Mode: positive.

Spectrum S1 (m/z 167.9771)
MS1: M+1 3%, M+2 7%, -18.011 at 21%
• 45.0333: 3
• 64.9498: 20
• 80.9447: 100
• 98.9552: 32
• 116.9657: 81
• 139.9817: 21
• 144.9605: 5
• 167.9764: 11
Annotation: Likely inorganic or metal-containing ion. (p = 0.80). Observed at 4.9 min. Collision energy 35.

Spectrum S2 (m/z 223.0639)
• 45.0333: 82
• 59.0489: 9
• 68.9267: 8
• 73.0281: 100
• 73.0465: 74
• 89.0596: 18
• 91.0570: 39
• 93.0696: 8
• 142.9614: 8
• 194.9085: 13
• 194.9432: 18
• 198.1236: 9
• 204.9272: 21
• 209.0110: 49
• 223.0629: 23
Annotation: Fragments with one fitting formula: 93.0696 C7H9+, 89.0596 C4H9O2+, 73.0281 C3H5O2+, 59.0489 C3H7O+, 45.0333 C2H5O+. Often a marker: 89.0596 (polyethylene glycol unit); isomers are possible. Observed at 4.9 min. Collision energy 35.

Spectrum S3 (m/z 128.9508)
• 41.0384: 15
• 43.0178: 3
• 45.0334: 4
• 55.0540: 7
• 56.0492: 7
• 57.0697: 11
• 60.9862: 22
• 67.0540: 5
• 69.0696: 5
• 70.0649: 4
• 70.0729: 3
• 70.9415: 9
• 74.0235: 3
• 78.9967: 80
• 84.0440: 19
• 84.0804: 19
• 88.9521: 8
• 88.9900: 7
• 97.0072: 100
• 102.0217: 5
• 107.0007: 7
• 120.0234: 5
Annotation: Unknown. Observed at 4.9 min. Collision energy 35.

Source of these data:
Source: Homo sapiens
Mass spectrometer: Thermo Orbitrap Fusion Lumos Tribrid
Sample: method: reversed-phase positive; treatment: CD19 CAR T cell therapy; time: day 28 after CAR T infusion; clinical group: leukemia, short-term responder to CD19 CAR T therapy; material: bone marrow serum; sample source: Bone marrow serum
Title: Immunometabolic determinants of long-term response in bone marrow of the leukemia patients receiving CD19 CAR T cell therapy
